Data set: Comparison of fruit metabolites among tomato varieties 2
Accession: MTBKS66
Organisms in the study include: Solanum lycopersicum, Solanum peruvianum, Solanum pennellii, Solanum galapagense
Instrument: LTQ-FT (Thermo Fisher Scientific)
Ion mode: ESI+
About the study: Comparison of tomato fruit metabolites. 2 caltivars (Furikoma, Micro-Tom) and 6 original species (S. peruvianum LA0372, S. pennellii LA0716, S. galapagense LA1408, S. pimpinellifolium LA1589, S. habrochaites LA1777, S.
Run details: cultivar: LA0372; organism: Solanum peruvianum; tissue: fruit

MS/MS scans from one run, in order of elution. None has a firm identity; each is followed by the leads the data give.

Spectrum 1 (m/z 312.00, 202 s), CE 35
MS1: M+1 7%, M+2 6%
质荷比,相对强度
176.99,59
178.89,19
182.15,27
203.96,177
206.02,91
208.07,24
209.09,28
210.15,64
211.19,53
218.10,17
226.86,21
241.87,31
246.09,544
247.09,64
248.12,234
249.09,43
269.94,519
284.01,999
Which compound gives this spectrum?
Likely inorganic or metal-containing ion. This scan alone may not settle the call.

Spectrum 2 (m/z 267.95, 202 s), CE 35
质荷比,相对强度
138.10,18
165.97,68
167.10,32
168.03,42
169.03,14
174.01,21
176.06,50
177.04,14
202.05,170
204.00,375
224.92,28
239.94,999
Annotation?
Likely inorganic or metal-containing ion. This scan alone may not settle the call.

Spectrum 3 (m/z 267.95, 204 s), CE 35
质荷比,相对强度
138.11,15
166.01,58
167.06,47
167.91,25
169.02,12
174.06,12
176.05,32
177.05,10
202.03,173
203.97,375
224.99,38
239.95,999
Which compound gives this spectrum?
Likely inorganic or metal-containing ion. This scan alone may not settle the call.

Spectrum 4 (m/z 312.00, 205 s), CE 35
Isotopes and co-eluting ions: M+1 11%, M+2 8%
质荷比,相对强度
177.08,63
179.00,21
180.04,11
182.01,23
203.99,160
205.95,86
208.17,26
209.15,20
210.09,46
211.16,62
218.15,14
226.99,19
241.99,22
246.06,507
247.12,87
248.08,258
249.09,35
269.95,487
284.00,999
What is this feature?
Likely inorganic or metal-containing ion. This scan alone may not settle the call.

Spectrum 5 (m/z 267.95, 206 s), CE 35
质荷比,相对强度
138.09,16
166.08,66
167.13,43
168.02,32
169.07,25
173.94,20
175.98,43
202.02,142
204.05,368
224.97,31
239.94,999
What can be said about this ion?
Likely inorganic or metal-containing ion. This scan alone may not settle the call.

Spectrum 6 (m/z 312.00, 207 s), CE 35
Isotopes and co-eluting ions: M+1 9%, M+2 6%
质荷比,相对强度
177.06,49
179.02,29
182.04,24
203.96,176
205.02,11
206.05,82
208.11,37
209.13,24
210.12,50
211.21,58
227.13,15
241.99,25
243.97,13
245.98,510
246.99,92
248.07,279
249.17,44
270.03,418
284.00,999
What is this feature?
Likely inorganic or metal-containing ion. This scan alone may not settle the call.

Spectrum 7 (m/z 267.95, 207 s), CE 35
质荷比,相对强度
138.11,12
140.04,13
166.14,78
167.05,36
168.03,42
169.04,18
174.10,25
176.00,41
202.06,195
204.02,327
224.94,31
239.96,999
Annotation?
Likely inorganic or metal-containing ion. This scan alone may not settle the call.

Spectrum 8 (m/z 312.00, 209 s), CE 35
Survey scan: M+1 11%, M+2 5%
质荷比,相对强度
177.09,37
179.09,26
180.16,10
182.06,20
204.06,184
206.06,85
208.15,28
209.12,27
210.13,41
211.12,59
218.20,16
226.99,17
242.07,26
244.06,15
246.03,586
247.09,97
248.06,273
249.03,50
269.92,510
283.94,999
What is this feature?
Likely inorganic or metal-containing ion. This scan alone may not settle the call.

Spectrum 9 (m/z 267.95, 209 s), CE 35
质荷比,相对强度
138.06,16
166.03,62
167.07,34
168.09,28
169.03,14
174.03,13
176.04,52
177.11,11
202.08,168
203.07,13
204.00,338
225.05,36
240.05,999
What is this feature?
Likely inorganic or metal-containing ion. This scan alone may not settle the call.

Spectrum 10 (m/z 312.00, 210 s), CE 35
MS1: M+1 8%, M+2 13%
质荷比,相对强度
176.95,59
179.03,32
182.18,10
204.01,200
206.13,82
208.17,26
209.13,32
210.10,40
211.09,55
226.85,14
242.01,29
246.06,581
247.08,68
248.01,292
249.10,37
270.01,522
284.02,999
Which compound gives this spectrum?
Likely inorganic or metal-containing ion. This scan alone may not settle the call.

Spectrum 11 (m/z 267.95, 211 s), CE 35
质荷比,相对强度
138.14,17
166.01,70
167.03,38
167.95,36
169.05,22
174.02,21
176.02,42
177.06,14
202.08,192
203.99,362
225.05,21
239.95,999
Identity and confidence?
Likely inorganic or metal-containing ion. This scan alone may not settle the call.

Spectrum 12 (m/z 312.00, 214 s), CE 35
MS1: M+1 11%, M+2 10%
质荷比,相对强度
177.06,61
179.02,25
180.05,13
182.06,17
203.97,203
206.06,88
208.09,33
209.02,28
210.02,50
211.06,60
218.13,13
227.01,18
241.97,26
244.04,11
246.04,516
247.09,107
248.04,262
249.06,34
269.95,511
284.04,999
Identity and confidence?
Likely inorganic or metal-containing ion. This scan alone may not settle the call.

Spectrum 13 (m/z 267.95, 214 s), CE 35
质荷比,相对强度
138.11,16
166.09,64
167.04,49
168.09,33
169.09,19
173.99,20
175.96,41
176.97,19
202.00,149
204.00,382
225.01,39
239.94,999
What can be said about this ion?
Likely inorganic or metal-containing ion. This scan alone may not settle the call.

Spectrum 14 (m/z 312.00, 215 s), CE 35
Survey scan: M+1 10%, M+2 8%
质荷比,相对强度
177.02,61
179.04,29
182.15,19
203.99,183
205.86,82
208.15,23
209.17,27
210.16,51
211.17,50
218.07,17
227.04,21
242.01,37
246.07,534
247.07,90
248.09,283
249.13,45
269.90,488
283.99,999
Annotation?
Likely inorganic or metal-containing ion. This scan alone may not settle the call.

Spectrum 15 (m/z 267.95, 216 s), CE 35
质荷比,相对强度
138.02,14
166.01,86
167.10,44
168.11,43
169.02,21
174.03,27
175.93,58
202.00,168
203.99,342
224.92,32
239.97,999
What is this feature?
Likely inorganic or metal-containing ion. This scan alone may not settle the call.

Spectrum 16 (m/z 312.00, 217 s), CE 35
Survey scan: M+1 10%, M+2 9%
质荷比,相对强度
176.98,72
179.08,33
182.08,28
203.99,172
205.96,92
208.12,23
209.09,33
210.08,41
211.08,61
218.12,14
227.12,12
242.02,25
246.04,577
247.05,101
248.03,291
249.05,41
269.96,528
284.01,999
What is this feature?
Likely inorganic or metal-containing ion. This scan alone may not settle the call.
